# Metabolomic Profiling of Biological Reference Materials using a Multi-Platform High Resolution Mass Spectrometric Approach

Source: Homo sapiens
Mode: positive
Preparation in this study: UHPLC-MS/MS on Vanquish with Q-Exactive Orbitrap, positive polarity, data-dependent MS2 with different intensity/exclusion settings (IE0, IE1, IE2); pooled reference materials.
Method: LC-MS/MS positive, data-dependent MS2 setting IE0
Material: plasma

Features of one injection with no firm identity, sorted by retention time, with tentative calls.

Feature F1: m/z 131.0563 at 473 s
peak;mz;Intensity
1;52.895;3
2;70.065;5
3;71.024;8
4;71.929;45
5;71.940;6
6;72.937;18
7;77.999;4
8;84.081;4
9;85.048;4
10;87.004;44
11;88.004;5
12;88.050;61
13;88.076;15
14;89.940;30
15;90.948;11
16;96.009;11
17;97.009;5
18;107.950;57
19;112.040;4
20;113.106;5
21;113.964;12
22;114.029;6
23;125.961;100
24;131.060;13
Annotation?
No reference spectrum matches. No confident formula. Losses from the precursor: HNCO to 88.050. Small ions: 71.024 C2H3N2O+.

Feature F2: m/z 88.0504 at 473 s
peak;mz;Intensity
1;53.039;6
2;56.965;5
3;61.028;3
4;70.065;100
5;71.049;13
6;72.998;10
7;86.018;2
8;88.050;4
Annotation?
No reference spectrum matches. No confident formula. Small ions: 71.049 C4H7O+.

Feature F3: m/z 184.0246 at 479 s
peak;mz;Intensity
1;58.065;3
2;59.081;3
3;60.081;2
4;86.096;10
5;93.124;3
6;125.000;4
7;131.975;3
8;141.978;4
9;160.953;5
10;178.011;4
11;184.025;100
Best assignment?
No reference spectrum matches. No confident formula. Losses from the precursor: C3H6 to 141.978.

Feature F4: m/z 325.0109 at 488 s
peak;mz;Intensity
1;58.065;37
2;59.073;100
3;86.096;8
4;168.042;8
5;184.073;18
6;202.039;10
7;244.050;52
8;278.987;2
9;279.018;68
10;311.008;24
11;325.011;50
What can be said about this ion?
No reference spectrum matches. No confident formula. Small ions: 86.096 C5H12N+, 58.065 C3H8N+.

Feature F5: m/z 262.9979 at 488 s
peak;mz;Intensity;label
1;61.040;43;
2;84.963;4;
3;131.170;4;
4;166.006;12;C8H5ClNO+ loss of CH4ClNO2
5;167.013;10;
6;174.971;66;C7H5Cl2O+ loss of C2H4N2O2
7;182.076;10;
8;201.982;19;C8H6Cl2NO+ loss of CH3NO2
9;202.966;58;C8H5Cl2O2+ loss of CH4N2O
10;215.078;5;
11;219.992;100;C8H8Cl2NO2+ loss of HNCO
12;262.998;12;precursor
Identity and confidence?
Best ion formula, uncertain: C9H9Cl2N2O3+. Estimated probability 0.58.

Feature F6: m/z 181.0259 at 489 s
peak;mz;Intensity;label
1;55.054;38;C4H7+ loss of C3H3KO3
2;55.969;8;
3;65.039;18;C5H5+ loss of C2H5KO3
4;76.979;65;C3H2K+ loss of C4H8O3
5;83.049;23;C5H7O+ loss of C2H3KO2
6;101.016;17;
7;111.968;11;
8;116.972;18;
9;119.026;100;C6H8K+ loss of CH2O3
10;124.050;11;
11;124.888;10;
12;138.868;8;
13;138.986;10;
14;139.063;29;
15;157.947;13;
16;181.027;19;precursor
Which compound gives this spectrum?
Likely formula C7H10O3 ([M+K]+, ion C7H10KO3+). This ion alone may not settle the call. Estimated probability 0.73.

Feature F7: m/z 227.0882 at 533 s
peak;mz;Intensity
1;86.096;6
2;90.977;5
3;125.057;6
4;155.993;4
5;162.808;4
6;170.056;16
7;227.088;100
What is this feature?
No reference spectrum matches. No confident formula. Small ions: 170.056 C6H8N3O3+.

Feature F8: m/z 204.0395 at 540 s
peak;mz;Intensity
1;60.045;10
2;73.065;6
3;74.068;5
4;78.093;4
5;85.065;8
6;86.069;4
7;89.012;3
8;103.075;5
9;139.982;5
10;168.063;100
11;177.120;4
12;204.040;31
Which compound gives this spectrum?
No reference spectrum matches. No confident formula. Losses from the precursor: HCl to 168.063.

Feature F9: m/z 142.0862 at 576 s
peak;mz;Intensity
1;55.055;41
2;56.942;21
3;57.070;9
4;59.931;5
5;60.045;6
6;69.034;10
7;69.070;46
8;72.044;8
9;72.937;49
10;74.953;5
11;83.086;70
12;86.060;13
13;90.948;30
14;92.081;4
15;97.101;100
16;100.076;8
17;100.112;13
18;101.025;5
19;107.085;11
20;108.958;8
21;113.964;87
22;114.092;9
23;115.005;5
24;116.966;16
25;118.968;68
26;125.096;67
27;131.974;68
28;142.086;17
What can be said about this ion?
Best ion formula, uncertain: C7H12NO2+. A better scan would help confirm this. Much of the strong signal is not assigned to this ion.

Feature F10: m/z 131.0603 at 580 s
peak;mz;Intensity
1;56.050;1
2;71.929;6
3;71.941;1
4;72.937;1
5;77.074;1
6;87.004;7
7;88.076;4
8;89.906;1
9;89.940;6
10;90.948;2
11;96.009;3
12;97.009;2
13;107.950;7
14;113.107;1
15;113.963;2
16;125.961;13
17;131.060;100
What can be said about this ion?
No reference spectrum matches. No confident formula.

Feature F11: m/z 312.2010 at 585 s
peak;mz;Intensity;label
1;53.020;2;
2;59.049;6;C3H7O+
3;87.044;100;C4H7O2+
4;89.060;100;C4H9O2+
5;103.075;17;C5H11O2+
6;107.070;8;C4H11O3+
7;114.907;3;
8;119.070;9;C5H11O3+ loss of C8H19NO4
9;121.086;8;C5H13O3+ loss of C8H17NO4
10;131.070;60;C6H11O3+ loss of C7H19NO4
11;133.086;89;C6H13O3+ loss of C7H17NO4
12;146.869;2;
13;147.101;4;C7H15O3+ loss of C6H15NO4
14;163.097;5;C7H15O4+ loss of C6H15NO3
15;175.096;55;
16;177.112;22;C8H17O4+ loss of C5H13NO3
17;193.108;4;
18;207.122;10;C9H19O5+ loss of C4H11NO2
19;209.138;17;C9H21O5+ loss of C4H9NO2
20;219.122;12;C10H19O5+ loss of C3H11NO2
21;221.138;8;C10H21O5+ loss of C3H9NO2
22;237.134;3;
23;283.174;6;C12H27O7+ loss of CH3N
24;290.744;2;
25;295.175;14;C13H27O7+ loss of NH3
26;312.201;96;precursor
Identity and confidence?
Likely formula C13H26O7 ([M+NH4]+, ion C13H30NO7+). Estimated probability 0.80.
Structure candidates for C13H26O7 [M+NH4]+, most likely first: COCCOCCOCCOCCOCCC(=O)OC (0.29); OCCOCCOCCOCCOCCOCC1CO1 (0.04); COCCOCCOCCOCCOCCOCC=O (0.04); not listed (0.63)

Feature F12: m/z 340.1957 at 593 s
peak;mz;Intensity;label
1;74.917;4;
2;87.044;22;C4H7O2+
3;89.060;40;C4H9O2+
4;103.039;100;C4H7O3+
5;112.954;5;
6;121.086;9;C5H13O3+
7;131.070;15;C6H11O3+
8;133.086;45;C6H13O3+
9;147.065;21;C6H11O4+ loss of C8H19NO4
10;175.096;9;C8H15O4+ loss of C6H15NO4
11;177.112;9;C8H17O4+ loss of C6H13NO4
12;191.091;16;C8H15O5+ loss of C6H15NO3
13;207.123;8;C9H19O5+ loss of C5H11NO3
14;235.117;14;C10H19O6+ loss of C4H11NO2
15;323.169;16;C14H27O8+ loss of NH3
16;340.196;51;precursor
Best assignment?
[M+NH4]+ of C14H26O8; best candidate, uncertain: 1,4,7,10,13,16,19-heptaoxacyclohenicosan-2-one, O=C1COCCOCCOCCOCCOCCOCCO1. Estimated probability 0.64.
Structure candidates for C14H26O8 [M+NH4]+, most likely first: 1,4,7,10,13,16,19-heptaoxacyclohenicosan-2-one, O=C1COCCOCCOCCOCCOCCOCCO1 (0.64); not listed (0.36)

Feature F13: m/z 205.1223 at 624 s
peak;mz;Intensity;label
1;51.899;4;
2;61.962;4;
3;105.070;6;C8H9+ loss of C5H8O2
4;107.049;11;C7H7O+ loss of C6H10O
5;117.070;10;C9H9+ loss of C4H8O2
6;142.155;5;
7;149.023;23;
8;159.117;91;C12H15+ loss of CH2O2
9;163.075;100;C10H11O2+ loss of C3H6
10;177.091;7;C11H13O2+ loss of C2H4
11;205.122;23;precursor
What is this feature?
Likely 2-Hydroxyibuprofen, CC(C(=O)O)c1ccc(CC(C)(C)O)cc1 or a close isomer (C13H18O3, [M+H-H2O]+). Likely class: Phenylpropanoic acids. Estimated probability 0.81.
Structure candidates for C13H18O3 [M+H-H2O]+, most likely first: 2-Hydroxyibuprofen, CC(C(=O)O)c1ccc(CC(C)(C)O)cc1 (0.45); 1-Hydroxyibuprofen, CC(C(=O)O)c1ccc(C(O)C(C)C)cc1 (0.03); not listed (0.52)

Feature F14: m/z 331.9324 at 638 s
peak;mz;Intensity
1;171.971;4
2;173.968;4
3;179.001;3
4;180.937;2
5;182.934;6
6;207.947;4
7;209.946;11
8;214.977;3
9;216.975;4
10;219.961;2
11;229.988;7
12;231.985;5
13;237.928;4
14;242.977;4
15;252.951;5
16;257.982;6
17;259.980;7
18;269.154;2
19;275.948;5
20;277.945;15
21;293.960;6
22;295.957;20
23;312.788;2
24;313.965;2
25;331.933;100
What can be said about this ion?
Reads as inorganic or metal-containing ion. Estimated probability 0.65.

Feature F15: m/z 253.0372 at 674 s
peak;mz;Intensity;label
1;164.026;22;C9H7ClN+ loss of C2H3NO3
2;166.005;15;C8H5ClNO+ loss of C3H5NO2
3;180.021;3;
4;191.037;11;C10H8ClN2+ loss of CH2O3
5;192.021;100;C10H7ClNO+ loss of CH3NO2
6;207.031;6;C10H8ClN2O+ loss of CH2O2
7;208.016;45;C10H7ClNO2+ loss of CH3NO
8;209.047;17;C10H10ClN2O+ loss of CO2
9;233.858;3;
10;234.819;3;
11;236.010;85;C11H7ClNO3+ loss of NH3
12;253.038;6;precursor
What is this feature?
Likely formula C11H9ClN2O3 ([M+H]+, ion C11H10ClN2O3+). Estimated probability 0.90.
